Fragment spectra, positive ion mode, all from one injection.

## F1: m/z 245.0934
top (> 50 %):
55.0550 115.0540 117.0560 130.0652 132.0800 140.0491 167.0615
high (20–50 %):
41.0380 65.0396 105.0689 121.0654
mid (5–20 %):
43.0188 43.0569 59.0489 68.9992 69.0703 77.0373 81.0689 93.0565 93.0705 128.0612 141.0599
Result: Ion C13H13N2O3+, likely [M+H]+ of C13H12N2O3; structure open. Observed at 3.0 min.
Peak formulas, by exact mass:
41.0380: C3H5+
43.0188: C2H3O+
55.0550: C4H7+
59.0489: C3H7O+
65.0396: C5H5+
69.0703: C5H9+
93.0705: C7H9+
115.0540: C9H7+
121.0654: C8H9O+
130.0652: C9H8N+
140.0491: C10H6N+
167.0615: C11H7N2+

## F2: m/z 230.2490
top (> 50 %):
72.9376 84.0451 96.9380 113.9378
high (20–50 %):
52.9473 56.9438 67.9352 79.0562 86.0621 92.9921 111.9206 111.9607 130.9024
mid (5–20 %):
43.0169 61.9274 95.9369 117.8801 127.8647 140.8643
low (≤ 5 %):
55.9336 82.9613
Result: Ion formula probably C14H32NO+. Some main peaks are unassigned, so the spectrum may be mixed. Observed at 9.7 min.

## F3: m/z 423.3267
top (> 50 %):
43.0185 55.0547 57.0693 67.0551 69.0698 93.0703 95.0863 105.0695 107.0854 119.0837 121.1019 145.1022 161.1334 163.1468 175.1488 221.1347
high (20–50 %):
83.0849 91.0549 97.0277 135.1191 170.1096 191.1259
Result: By mass alone: 161.1334 C12H17+, 145.1022 C11H13+, 121.1019 C9H13+, 107.0854 C8H11+, 105.0695 C8H9+, 95.0863 C7H11+, 93.0703 C7H9+, 91.0549 C7H7+, 83.0849 C6H11+, 69.0698 C5H9+, 67.0551 C5H7+, 57.0693 C4H9+, 55.0547 C4H7+, 43.0185 C2H3O+. Possible markers: 91.0549 (benzyl or tropylium). Formula: undetermined. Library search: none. Observed at 5.3 min.

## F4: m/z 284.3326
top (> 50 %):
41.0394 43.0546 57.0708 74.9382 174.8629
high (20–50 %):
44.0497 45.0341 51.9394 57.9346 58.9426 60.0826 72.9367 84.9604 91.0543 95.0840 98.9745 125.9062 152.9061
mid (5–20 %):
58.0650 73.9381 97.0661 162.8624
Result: The ion is C19H42N+. Some main peaks are unassigned, so the spectrum may be mixed. Observed at 9.5 min.

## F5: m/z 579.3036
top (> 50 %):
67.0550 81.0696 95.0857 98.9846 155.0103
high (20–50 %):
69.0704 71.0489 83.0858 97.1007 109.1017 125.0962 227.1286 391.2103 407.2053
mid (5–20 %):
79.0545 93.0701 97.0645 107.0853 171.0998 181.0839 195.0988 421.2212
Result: By mass alone: 109.1017 C8H13+, 107.0853 C8H11+, 97.1007 C7H13+, 95.0857 C7H11+, 93.0701 C7H9+, 83.0858 C6H11+, 81.0696 C6H9+, 79.0545 C6H7+, 69.0704 C5H9+, 67.0550 C5H7+. Formula: undetermined. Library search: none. Observed at 5.9 min.

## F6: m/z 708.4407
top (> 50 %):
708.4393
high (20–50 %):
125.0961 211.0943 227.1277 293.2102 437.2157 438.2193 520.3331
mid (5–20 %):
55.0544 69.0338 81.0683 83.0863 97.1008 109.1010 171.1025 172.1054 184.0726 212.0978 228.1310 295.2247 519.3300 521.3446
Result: By mass alone: 171.1025 C9H15O3+, 109.1010 C8H13+, 97.1008 C7H13+, 83.0863 C6H11+, 55.0544 C4H7+. Formula: undetermined. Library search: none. Observed at 7.4 min.

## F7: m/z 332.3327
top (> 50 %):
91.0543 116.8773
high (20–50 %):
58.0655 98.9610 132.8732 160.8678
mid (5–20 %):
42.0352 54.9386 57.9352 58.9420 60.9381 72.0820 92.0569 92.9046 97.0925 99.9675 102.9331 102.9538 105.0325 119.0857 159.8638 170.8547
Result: Ion formula probably C23H42N+. Some main peaks are unassigned, so the spectrum may be mixed. Observed at 9.5 min.

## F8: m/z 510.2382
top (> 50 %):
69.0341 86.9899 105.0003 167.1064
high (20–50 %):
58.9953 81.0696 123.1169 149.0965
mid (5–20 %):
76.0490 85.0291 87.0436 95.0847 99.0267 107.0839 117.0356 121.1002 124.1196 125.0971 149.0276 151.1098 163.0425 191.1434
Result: By mass alone: 125.0971 C8H13O+, 123.1169 C9H15+, 87.0436 C4H7O2+, 85.0291 C4H5O2+, 81.0696 C6H9+, 69.0341 C4H5O+. Formula: undetermined. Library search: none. Observed at 3.0 min.

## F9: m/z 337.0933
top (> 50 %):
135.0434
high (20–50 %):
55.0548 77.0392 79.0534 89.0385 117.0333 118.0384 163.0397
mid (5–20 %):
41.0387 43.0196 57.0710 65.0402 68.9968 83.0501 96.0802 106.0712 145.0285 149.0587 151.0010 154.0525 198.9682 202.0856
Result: Ion C16H17O8+, likely [M+H]+ of C16H16O8; structure open. Observed at 2.8 min.
Peak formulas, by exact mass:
41.0387: C3H5+
55.0548: C4H7+
57.0710: C4H9+
68.9968: C3HO2+
77.0392: C6H5+
83.0501: C5H7O+
89.0385: C7H5+
117.0333: C8H5O+
135.0434: C8H7O2+
145.0285: C9H5O2+
163.0397: C9H7O3+

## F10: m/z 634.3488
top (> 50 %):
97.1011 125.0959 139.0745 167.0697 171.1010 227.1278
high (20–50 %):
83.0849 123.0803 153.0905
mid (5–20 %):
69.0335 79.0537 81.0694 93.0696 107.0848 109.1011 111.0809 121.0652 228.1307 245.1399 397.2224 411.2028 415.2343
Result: By mass alone: 111.0809 C7H11O+, 109.1011 C8H13+, 97.1011 C7H13+, 93.0696 C7H9+, 83.0849 C6H11+, 81.0694 C6H9+, 79.0537 C6H7+. Formula: undetermined. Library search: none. Observed at 5.2 min.

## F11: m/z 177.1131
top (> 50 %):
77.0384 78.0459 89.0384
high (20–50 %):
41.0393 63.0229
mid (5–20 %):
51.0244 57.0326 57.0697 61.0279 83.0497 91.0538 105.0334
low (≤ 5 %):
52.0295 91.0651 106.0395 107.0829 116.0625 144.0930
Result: Ion C8H17O4+, likely [M+H]+ of C8H16O4; structure open. Observed at 2.7 min.
Peak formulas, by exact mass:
41.0393: C3H5+
57.0697: C4H9+
61.0279: C2H5O2+
63.0229: C5H3+
77.0384: C6H5+
78.0459: C6H6+•
83.0497: C5H7O+
89.0384: C7H5+
91.0538: C7H7+

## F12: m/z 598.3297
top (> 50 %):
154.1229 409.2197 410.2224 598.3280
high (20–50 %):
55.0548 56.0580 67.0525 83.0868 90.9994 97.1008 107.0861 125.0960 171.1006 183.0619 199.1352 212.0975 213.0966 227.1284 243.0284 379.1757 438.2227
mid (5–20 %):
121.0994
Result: By mass alone: 107.0861 C8H11+, 97.1008 C7H13+, 55.0548 C4H7+. Formula: undetermined. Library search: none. Observed at 5.3 min.

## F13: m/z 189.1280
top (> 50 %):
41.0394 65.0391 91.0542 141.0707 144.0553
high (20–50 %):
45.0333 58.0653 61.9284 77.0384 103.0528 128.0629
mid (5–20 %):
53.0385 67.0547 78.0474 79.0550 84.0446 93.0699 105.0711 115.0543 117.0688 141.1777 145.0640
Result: Ion formula probably C13H17O+. Observed at 2.7 min.
Peak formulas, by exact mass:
41.0394: C3H5+
45.0333: C2H5O+
53.0385: C4H5+
65.0391: C5H5+
67.0547: C5H7+
77.0384: C6H5+
79.0550: C6H7+
91.0542: C7H7+
93.0699: C7H9+
105.0711: C8H9+
115.0543: C9H7+
128.0629: C10H8+•
141.0707: C11H9+

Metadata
Study design: Pooled quality control sample made from 199 apple fruit samples was analysed by data-dependent iterative MS/MS to support metabolite annotation. Runs differ only in collision energy (20 eV or 40 eV) with five injections each.
Preparation in this study: Apple peel and flesh extracted together with methanol; reverse-phase C18 LC, Agilent 6545 Q-TOF, positive ESI, iterative data-dependent MS/MS at 20 and 40 eV collision energy.
Method: positive ESI, C18, iterative data-dependent MS/MS, collision energy 40 eV
Run type: pooled QC
Project: Apple Fruit Methanolic Extraction of Metabolites - Data Dependent LC-MSMS
Repository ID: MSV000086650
